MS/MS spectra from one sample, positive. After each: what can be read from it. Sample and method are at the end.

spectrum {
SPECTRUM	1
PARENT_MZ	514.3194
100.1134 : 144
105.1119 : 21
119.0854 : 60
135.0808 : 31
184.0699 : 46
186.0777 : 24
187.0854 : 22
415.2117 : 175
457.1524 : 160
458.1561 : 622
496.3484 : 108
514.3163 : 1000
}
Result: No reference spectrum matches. No formula scored well. Small ions: 135.0808 C9H11O+, 119.0854 C9H11+. Eluted at 1.9 min.

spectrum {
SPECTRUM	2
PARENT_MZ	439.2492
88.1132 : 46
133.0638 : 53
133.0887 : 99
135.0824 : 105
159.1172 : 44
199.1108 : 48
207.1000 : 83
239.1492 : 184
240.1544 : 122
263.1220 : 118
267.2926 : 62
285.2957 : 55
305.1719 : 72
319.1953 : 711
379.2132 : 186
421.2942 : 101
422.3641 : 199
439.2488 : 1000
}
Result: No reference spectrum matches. No formula scored well. Small ions: 159.1172 C12H15+. Eluted at 1.9 min.

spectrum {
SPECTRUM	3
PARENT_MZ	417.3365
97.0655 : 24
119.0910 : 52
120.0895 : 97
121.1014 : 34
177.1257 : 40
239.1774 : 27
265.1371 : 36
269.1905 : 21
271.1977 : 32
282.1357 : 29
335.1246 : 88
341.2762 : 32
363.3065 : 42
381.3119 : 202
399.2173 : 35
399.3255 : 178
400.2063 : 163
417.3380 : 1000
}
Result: Ion formula C27H45O3+; adduct and structure open. Eluted at 1.2 min.

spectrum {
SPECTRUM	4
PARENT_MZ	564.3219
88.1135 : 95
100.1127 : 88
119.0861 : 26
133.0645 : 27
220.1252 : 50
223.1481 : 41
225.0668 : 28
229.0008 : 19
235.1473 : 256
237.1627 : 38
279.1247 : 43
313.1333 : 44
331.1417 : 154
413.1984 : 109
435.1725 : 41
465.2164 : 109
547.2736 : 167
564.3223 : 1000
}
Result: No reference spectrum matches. No formula scored well. Small ions: 119.0861 C9H11+, 100.1127 C6H14N+. Eluted at 1.8 min.

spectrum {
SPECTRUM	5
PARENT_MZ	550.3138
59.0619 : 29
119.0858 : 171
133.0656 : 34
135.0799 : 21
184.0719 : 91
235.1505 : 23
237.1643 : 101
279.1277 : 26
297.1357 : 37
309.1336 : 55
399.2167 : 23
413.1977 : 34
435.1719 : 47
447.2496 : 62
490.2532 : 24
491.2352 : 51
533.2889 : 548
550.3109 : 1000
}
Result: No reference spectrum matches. No formula scored well. Neutral losses: NH3 to 533.2889. Small ions: 119.0858 C9H11+. Eluted at 1.8 min.

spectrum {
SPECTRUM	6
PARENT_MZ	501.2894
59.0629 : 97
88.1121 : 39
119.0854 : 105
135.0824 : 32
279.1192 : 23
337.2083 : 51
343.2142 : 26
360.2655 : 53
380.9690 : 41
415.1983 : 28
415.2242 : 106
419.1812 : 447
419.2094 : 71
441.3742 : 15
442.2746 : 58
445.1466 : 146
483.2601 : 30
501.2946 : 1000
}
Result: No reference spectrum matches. No formula scored well. Small ions: 119.0854 C9H11+, 88.1121 C5H14N+. Eluted at 1.1 min.

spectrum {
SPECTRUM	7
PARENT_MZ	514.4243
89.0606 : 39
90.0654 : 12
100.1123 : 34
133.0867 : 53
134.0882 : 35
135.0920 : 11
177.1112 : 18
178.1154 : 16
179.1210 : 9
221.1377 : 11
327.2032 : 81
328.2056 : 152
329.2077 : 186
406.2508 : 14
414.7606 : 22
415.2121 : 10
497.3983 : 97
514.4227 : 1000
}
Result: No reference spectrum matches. No formula scored well. Neutral losses: NH3 to 497.3983. Small ions: 133.0867 C6H13O3+, 100.1123 C6H14N+, 89.0606 C4H9O2+. Possible markers: 133.0867 (polyethylene glycol unit), 89.0606 (polyethylene glycol unit). Eluted at 1.5 min.

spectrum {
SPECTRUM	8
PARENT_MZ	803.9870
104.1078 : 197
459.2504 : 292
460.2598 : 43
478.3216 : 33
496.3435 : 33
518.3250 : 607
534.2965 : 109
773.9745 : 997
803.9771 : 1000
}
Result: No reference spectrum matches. No formula scored well. Neutral losses: CH2O to 773.9745. Small ions: 104.1078 C5H14NO+. Possible markers: 104.1078 (choline). Eluted at 1.6 min.

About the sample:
Organism or sample type: Rattus norvegicus
Treatment: untrained control
Strain: high capacity runner (HCR)
Sex: Male
Material: plasma
Time: 14 week of age
Method: RP LC-QTOF
Title: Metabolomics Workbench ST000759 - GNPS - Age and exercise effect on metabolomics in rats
